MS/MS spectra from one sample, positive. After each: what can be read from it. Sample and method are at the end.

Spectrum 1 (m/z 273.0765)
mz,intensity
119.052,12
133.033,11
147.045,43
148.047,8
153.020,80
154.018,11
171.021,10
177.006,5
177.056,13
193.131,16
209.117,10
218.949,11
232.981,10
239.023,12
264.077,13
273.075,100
Composition C15H13O5+; not identified further. Much of the strong signal is not assigned to this ion. Eluted at 2.7 min.

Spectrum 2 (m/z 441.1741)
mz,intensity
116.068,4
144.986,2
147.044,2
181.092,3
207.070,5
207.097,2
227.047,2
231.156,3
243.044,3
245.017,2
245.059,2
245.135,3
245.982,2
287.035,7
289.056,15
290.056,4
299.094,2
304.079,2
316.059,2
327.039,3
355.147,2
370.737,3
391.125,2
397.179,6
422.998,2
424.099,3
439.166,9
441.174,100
Best ion formula, uncertain: C19H30NaO10+. This scan alone may not settle the call. Eluted at 2.7 min.

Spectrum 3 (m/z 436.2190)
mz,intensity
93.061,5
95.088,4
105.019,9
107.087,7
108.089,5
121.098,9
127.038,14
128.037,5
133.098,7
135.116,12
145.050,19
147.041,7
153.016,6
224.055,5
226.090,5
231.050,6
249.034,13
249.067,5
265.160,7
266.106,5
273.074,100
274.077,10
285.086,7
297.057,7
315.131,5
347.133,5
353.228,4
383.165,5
Composition C19H34NO10+; not identified further. This scan alone may not settle the call. Much of the strong signal is not assigned to this ion. Eluted at 2.7 min.

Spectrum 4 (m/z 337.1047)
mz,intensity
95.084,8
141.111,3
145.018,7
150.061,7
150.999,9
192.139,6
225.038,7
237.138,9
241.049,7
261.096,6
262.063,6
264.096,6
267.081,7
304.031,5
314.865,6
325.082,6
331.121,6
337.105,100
Best ion formula, uncertain: C18H18NaO5+. This scan alone may not settle the call. Eluted at 2.8 min.

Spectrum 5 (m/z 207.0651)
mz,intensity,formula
91.053,3,
118.895,2,
119.049,17,C8H7O+ loss of C3H4O3
121.030,1,
133.033,2,
145.026,3,
147.044,35,C9H7O2+ loss of C2H4O2
148.046,4,
149.025,3,
157.041,6,
164.047,3,
175.038,61,C10H7O3+ loss of CH4O
176.042,3,
179.074,6,
184.972,2,
207.065,100,C11H11O4+ precursor
Composition C11H11O4+; not identified further. This scan alone may not settle the call. Confidence 0.97. Eluted at 2.8 min.

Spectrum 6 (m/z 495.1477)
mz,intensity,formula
119.050,2,
145.026,4,C7H6NaO2+
147.045,2,
157.038,2,
163.040,8,
164.042,2,
165.084,2,
175.040,5,C10H7O3+
177.054,8,C10H9O3+
188.043,2,
207.066,23,C11H11O4+
208.069,4,
209.072,2,
237.015,2,
247.099,6,
248.095,2,
271.063,2,
280.030,2,
331.067,2,
349.091,8,C17H17O8+ loss of C4H11NaO4
351.109,2,
369.115,2,
391.102,8,C19H19O9+ loss of C2H9NaO3
409.110,66,C17H22NaO10+ loss of C4H6O2
410.112,12,
411.116,6,
453.209,2,
495.146,100,C21H28NaO12+ precursor
Tentatively COc1cc(C=CC(=O)OCC2OC(OC(C)(C)C(=O)O)C(O)C(O)C2O)cc(OC)c1O or a related isomer (C21H28O12, [M+Na]+). Likely class: Cinnamic acids and derivatives. Confidence 0.60. Eluted at 2.9 min.
Structure candidates for C21H28O12 [M+Na]+, most likely first: COc1cc(C=CC(=O)OCC2OC(OC(C)(C)C(=O)O)C(O)C(O)C2O)cc(OC)c1O (0.60); other (0.40)

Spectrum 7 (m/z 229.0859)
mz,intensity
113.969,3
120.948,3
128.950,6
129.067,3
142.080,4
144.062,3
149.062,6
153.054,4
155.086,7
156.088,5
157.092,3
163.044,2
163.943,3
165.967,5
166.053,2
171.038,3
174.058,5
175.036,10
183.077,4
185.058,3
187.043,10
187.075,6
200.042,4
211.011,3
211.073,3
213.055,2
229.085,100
Composition C14H13O3+; not identified further. Eluted at 2.9 min.

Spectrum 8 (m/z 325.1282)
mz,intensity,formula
93.068,6,
107.085,4,
121.066,5,C8H9O+
123.080,4,
133.102,24,C10H13+ loss of C6H8O7
137.057,6,
138.105,5,
147.044,22,C9H7O2+ loss of C7H14O5
147.117,5,C11H15+ loss of C5H6O7
157.074,3,
157.099,15,
159.116,8,C12H15+ loss of C4H6O7
160.087,3,
161.061,5,C10H9O2+ loss of C6H12O5
161.097,28,C11H13O+ loss of C5H8O6
165.054,45,C9H9O3+ loss of C7H12O4
166.057,9,
175.112,61,C12H15O+ loss of C4H6O6
176.115,7,
177.129,7,
179.106,65,C11H15O2+ loss of C5H6O5
180.112,7,
193.123,8,C12H17O2+ loss of C4H4O5
203.107,57,C13H15O2+ loss of C3H6O5
204.113,7,
221.117,100,C13H17O3+ loss of C3H4O4
222.117,8,
325.129,26,C16H21O7+ precursor
Likely formula C16H20O7 ([M+H]+, ion C16H21O7+). Confidence 0.83. Eluted at 2.9 min.

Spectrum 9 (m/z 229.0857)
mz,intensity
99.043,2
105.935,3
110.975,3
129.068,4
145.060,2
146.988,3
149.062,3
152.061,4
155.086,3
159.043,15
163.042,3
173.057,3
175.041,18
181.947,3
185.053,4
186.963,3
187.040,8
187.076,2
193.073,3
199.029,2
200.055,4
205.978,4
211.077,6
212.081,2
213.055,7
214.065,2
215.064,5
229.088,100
Mass differences fit C2H2O to 187.076, C2H2O3 to 155.086. By mass alone: 155.086 C12H11+. Formula: undetermined. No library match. Eluted at 2.9 min.

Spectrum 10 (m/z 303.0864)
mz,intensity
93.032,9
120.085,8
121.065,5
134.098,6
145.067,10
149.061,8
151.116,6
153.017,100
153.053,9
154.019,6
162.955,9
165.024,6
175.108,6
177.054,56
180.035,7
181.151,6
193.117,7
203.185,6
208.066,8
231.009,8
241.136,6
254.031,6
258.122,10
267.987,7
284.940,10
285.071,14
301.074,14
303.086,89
Likely formula C16H14O6 ([M+H]+, ion C16H15O6+). Eluted at 3.0 min.

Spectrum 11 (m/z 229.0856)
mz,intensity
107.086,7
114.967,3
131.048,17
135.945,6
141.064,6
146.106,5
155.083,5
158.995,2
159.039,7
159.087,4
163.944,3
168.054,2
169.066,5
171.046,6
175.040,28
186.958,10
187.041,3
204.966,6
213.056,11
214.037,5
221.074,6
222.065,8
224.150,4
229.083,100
Mass differences fit C2H4O2 to 169.066. By mass alone: 107.086 C8H11+. Formula: undetermined. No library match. Eluted at 3.0 min.

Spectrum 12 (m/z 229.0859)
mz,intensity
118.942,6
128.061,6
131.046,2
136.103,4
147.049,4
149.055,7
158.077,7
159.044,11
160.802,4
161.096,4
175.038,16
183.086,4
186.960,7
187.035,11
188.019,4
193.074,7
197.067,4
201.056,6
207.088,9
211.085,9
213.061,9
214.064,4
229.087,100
Composition C14H13O3+; not identified further. Eluted at 3.0 min.

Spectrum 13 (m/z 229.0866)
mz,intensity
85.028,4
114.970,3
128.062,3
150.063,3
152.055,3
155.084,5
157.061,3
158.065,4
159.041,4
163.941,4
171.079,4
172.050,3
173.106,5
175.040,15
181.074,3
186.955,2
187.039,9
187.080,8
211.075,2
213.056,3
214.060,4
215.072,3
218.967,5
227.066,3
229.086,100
Best ion formula, uncertain: C14H13O3+. Eluted at 3.0 min.

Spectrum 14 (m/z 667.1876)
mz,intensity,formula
85.028,4,
129.055,6,C6H9O3+
147.045,4,C9H7O2+
147.064,7,
153.018,16,C7H5O4+
195.029,5,C9H7O5+
271.060,2,
273.076,100,C15H13O5+
274.079,16,
285.075,3,
315.086,4,C17H15O6+
383.113,2,
419.133,5,C21H23O9+
503.116,6,
521.128,8,C24H25O13+ loss of C6H10O4
Tentatively 6''-O-Malonylnaringin, CC1OC(OC2C(Oc3cc(O)c4c(c3)OC(c3ccc(O)cc3)CC4=O)OC(COC(=O)CC(=O)O)C(O)C2O)C(O)C(O)C1O or a related isomer (C30H34O17, [M+H]+). Confidence 0.53. Eluted at 3.0 min.
Structure candidates for C30H34O17 [M+H]+, most likely first: 6''-O-Malonylnaringin, CC1OC(OC2C(Oc3cc(O)c4c(c3)OC(c3ccc(O)cc3)CC4=O)OC(COC(=O)CC(=O)O)C(O)C2O)C(O)C(O)C1O (0.34); other (0.66)

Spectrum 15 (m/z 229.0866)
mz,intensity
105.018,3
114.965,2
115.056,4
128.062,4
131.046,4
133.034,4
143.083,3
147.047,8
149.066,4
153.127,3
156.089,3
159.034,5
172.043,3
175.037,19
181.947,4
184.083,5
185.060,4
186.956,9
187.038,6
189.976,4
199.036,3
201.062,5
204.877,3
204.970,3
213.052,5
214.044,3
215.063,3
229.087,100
Composition C14H13O3+; not identified further. This scan alone may not settle the call. Eluted at 3.0 min.

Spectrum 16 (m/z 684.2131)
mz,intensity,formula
127.040,6,C6H7O3+
129.053,7,
147.061,7,
153.018,24,C7H5O4+
167.066,3,
176.051,2,
219.028,2,
231.045,5,
249.064,3,
271.059,4,
273.024,4,C10H9O9+
273.076,100,C15H13O5+
274.079,16,
275.080,3,
347.041,2,
358.017,3,
377.086,45,
377.169,2,
401.163,3,
419.137,5,
431.076,2,
502.207,3,
503.134,3,
521.134,4,
543.114,4,
627.073,3,
631.158,3,
667.193,4,
Likely formula C30H34O17 ([M+NH4]+, ion C30H38NO17+). Confidence 0.80. Eluted at 3.0 min.
Structure candidates for C30H34O17 [M+NH4]+, most likely first: 6''-O-Malonylnaringin, CC1OC(OC2C(Oc3cc(O)c4c(c3)OC(c3ccc(O)cc3)CC4=O)OC(COC(=O)CC(=O)O)C(O)C2O)C(O)C(O)C1O (0.11); CC1OC(Oc2ccc(C3CC(=O)c4c(O)cc(OC5OC(COC(=O)CC(=O)O)C(O)C(O)C5O)cc4O3)cc2)C(O)C(O)C1O (in silico) (0.04); other (0.85)

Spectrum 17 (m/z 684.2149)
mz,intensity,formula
85.028,14,C4H5O2+
127.038,8,
129.052,17,
145.048,6,
147.048,5,
147.066,9,C6H11O4+
153.019,29,C7H5O4+
159.030,5,C6H7O5+
171.032,7,
231.051,9,C9H11O7+
273.077,100,C15H13O5+
274.079,22,
295.055,9,
315.110,5,
347.047,14,C9H15O14+
365.052,11,C19H11NO7+•
373.110,9,
377.108,6,C15H21O11+
389.051,5,C18H13O10+
395.115,8,
417.098,5,
473.075,5,
491.086,5,
521.128,15,C24H25O13+ loss of C6H13NO4
613.134,5,
613.629,5,
667.189,31,C30H35O17+ loss of NH3
668.197,16,C30H36O17+•
Tentatively 6''-O-Malonylnaringin, CC1OC(OC2C(Oc3cc(O)c4c(c3)OC(c3ccc(O)cc3)CC4=O)OC(COC(=O)CC(=O)O)C(O)C2O)C(O)C(O)C1O or a related isomer (C30H34O17, [M+NH4]+). Confidence 0.58. Eluted at 3.1 min.
Structure candidates for C30H34O17 [M+NH4]+, most likely first: 6''-O-Malonylnaringin, CC1OC(OC2C(Oc3cc(O)c4c(c3)OC(c3ccc(O)cc3)CC4=O)OC(COC(=O)CC(=O)O)C(O)C2O)C(O)C(O)C1O (0.58); other (0.42)

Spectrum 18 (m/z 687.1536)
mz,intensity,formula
85.028,5,C4H5O2+
129.052,4,C4H10NaO3+
147.067,5,
151.035,5,
207.071,5,
257.006,4,C11H6NaO6+
271.029,6,C7H11O11+
271.059,47,C13H12NaO5+
272.061,8,
273.039,5,
273.066,5,
293.042,60,C15H10NaO5+
294.037,7,C13H10O8+•
345.030,19,C9H13O14+
355.095,6,C21H16NaO4+
363.044,6,
387.146,5,
417.090,4,
471.058,5,C22H15O12+
472.283,4,
601.144,13,
635.137,6,
643.169,9,
644.168,4,
666.172,6,
667.200,5,
677.143,5,
687.152,100,C30H32NaO17+ precursor
Best ion formula, uncertain: C30H32NaO17+. Confidence 0.83. Eluted at 3.2 min.

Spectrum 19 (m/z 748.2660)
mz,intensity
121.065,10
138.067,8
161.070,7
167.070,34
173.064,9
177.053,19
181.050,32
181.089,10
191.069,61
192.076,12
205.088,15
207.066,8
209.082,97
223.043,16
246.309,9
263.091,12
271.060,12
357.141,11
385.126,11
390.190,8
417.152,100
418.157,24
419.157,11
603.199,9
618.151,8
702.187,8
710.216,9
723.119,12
Best ion formula, uncertain: C32H46NO19+. This scan alone may not settle the call. Eluted at 3.2 min.

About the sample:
Species: Citrus sinensis
Mass spectrometer: maXis 4G
Preparation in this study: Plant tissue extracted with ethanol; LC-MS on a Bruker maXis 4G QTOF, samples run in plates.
Material: Leaf
Hlb disease rating: 4
Health: Sick
Genotype: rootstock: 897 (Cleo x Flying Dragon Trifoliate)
Strain: Ruby Red
Data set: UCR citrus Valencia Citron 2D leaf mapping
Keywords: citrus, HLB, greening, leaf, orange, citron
